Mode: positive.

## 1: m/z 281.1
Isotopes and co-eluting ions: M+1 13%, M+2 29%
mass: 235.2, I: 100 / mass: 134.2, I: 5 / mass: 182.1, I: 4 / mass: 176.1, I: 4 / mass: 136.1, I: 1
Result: Ion formula probably C14H21N2O4+. This spectrum alone may not be enough to confirm it. Observed at 921 s. Energy setting: 35.

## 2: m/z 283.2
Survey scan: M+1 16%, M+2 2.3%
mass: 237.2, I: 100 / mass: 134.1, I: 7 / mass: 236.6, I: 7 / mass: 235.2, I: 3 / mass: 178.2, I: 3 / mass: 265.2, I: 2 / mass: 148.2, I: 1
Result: Ion formula probably C15H23O5+. This spectrum alone may not be enough to confirm it. Observed at 924 s. Energy setting: 35.

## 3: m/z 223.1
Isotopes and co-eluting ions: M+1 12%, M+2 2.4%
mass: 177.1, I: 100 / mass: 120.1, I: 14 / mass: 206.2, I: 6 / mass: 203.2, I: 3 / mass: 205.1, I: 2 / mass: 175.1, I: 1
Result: Ion formula probably C12H15O4+. This spectrum alone may not be enough to confirm it. Observed at 917 s. Energy setting: 35.

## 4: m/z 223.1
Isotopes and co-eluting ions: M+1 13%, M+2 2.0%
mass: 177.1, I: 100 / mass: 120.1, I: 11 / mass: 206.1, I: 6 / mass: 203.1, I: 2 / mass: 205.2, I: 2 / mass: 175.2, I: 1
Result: Ion formula probably C12H15O4+. This spectrum alone may not be enough to confirm it. Observed at 918 s. Energy setting: 35.

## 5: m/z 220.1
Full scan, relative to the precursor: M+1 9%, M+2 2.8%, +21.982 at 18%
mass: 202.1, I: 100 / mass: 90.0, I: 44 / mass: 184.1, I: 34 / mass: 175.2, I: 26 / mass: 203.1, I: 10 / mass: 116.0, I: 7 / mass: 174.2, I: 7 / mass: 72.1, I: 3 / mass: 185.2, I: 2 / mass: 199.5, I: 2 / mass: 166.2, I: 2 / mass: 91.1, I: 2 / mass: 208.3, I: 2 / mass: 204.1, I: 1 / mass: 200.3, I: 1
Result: Ion formula probably C9H18NO5+. This spectrum alone may not be enough to confirm it. Observed at 921 s. Energy setting: 35.

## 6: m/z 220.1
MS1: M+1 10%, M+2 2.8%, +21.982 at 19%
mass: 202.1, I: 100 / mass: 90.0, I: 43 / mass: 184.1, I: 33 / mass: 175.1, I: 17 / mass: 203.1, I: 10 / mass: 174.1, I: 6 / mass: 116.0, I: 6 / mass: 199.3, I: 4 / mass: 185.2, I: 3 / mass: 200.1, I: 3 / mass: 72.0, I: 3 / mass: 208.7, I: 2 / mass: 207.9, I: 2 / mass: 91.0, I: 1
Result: Ion formula probably C9H18NO5+. This spectrum alone may not be enough to confirm it. Observed at 916 s. Energy setting: 35.

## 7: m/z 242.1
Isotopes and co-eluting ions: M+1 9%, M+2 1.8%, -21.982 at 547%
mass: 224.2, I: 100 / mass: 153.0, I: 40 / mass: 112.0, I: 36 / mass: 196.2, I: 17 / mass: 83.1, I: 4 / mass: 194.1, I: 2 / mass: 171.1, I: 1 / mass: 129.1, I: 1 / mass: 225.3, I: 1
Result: Ion formula probably C9H17NNaO5+. This spectrum alone may not be enough to confirm it. Observed at 920 s. Energy setting: 35.

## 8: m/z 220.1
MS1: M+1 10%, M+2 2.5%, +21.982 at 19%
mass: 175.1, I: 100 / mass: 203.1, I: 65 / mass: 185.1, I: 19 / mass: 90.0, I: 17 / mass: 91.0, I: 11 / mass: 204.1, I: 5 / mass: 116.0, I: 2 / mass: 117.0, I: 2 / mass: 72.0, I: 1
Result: Ion formula probably C9H18NO5+. This spectrum alone may not be enough to confirm it. Observed at 919 s. Energy setting: 35.

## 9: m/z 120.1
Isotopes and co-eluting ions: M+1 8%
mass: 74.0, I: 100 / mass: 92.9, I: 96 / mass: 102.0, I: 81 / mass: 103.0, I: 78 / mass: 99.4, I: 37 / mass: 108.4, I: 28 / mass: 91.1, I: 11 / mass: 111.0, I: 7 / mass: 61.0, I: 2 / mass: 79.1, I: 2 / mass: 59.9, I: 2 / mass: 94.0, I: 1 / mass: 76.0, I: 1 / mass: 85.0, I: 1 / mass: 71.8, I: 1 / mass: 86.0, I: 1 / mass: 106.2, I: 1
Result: Ion formula probably C8H10N+. This spectrum alone may not be enough to confirm it. Observed at 897 s. Energy setting: 35.

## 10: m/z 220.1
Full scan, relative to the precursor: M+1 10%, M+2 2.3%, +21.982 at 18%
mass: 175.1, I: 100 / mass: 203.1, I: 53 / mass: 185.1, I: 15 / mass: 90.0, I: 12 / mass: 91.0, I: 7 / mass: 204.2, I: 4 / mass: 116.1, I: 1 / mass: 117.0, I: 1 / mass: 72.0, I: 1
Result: Ion formula probably C9H18NO5+. This spectrum alone may not be enough to confirm it. Observed at 920 s. Energy setting: 35.

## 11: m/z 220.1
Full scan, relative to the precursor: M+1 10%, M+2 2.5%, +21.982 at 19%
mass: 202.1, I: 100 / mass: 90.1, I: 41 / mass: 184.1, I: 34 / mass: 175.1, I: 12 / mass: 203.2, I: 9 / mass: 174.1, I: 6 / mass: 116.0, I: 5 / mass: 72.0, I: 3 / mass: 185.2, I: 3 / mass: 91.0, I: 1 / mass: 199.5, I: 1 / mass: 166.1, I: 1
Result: Ion formula probably C9H18NO5+. This spectrum alone may not be enough to confirm it. Observed at 918 s. Energy setting: 35.

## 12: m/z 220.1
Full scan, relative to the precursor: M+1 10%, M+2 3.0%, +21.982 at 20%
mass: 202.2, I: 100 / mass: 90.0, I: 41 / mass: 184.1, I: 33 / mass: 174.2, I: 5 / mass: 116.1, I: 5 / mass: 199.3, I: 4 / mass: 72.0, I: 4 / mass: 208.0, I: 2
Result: Ion formula probably C9H18NO5+. This spectrum alone may not be enough to confirm it. Observed at 914 s. Energy setting: 35.

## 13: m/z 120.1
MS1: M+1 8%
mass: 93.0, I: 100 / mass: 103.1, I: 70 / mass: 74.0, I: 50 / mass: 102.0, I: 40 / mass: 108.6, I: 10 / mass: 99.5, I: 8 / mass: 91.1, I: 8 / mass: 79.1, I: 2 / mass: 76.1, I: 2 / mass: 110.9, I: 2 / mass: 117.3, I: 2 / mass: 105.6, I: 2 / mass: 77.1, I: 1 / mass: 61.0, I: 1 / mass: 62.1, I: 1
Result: Ion formula probably C8H10N+. This spectrum alone may not be enough to confirm it. Observed at 894 s. Energy setting: 35.

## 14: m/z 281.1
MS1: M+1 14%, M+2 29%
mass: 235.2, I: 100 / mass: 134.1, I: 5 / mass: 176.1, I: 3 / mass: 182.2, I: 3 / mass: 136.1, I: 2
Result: Ion formula probably C14H21N2O4+. This spectrum alone may not be enough to confirm it. Observed at 923 s. Energy setting: 35.

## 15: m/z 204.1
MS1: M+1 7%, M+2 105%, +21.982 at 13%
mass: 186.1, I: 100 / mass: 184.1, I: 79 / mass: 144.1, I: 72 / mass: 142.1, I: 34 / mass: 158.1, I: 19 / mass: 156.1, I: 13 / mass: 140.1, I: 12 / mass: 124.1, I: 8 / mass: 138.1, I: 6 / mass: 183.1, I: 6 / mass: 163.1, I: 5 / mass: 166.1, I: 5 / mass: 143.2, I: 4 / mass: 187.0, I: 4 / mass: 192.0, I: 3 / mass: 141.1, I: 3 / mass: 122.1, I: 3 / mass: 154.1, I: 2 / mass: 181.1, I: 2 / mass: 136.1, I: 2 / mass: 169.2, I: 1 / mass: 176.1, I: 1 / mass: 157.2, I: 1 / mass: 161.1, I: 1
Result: Ion formula probably C12H14NO2+. This spectrum alone may not be enough to confirm it. Observed at 899 s. Energy setting: 35.

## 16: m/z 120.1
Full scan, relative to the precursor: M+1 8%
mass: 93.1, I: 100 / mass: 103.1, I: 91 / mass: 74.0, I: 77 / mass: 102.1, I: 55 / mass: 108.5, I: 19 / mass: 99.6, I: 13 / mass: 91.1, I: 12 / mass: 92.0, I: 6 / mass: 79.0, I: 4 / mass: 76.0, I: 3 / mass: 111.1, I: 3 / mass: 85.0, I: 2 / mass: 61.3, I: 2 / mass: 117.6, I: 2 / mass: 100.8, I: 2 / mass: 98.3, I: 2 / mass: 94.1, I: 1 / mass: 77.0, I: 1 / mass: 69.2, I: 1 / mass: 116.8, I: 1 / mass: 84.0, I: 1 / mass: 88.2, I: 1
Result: Ion formula probably C8H10N+. This spectrum alone may not be enough to confirm it. Observed at 896 s. Energy setting: 35.

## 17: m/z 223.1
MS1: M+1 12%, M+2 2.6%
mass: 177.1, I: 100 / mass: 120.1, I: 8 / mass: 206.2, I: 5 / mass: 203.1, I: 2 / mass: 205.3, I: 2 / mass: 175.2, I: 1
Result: Ion formula probably C12H15O4+. This spectrum alone may not be enough to confirm it. Observed at 920 s. Energy setting: 35.

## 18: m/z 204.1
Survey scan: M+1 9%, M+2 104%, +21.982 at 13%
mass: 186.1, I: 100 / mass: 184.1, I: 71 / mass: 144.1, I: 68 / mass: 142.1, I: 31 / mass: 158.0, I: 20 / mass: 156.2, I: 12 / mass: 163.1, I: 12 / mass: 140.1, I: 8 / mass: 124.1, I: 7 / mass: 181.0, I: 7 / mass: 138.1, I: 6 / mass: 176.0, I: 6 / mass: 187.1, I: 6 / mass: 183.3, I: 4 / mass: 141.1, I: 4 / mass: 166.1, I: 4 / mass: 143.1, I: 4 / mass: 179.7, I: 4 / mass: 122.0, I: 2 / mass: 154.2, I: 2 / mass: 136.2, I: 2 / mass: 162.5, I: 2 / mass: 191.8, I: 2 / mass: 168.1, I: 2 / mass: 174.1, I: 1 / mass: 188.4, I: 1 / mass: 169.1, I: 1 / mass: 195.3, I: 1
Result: Ion formula probably C12H14NO2+. This spectrum alone may not be enough to confirm it. Observed at 905 s. Energy setting: 35.

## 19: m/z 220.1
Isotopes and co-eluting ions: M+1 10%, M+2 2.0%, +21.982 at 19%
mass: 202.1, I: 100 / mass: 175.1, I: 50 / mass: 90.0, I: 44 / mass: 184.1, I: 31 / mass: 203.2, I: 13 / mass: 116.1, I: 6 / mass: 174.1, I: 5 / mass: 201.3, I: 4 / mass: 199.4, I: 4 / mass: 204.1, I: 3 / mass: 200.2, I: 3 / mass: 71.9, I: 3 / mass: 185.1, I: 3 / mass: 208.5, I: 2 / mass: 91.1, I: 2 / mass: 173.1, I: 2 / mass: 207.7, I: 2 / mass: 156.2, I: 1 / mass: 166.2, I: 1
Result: Ion formula probably C9H18NO5+. This spectrum alone may not be enough to confirm it. Observed at 923 s. Energy setting: 35.

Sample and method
Listed for the study as a whole: Medicago truncatula, blank sample
Instrument: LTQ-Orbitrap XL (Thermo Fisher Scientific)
Run details: tissue: shoot; treatment: 18O-labeled; cultivar: Jemalong A17; organism: Medicago truncatula
Data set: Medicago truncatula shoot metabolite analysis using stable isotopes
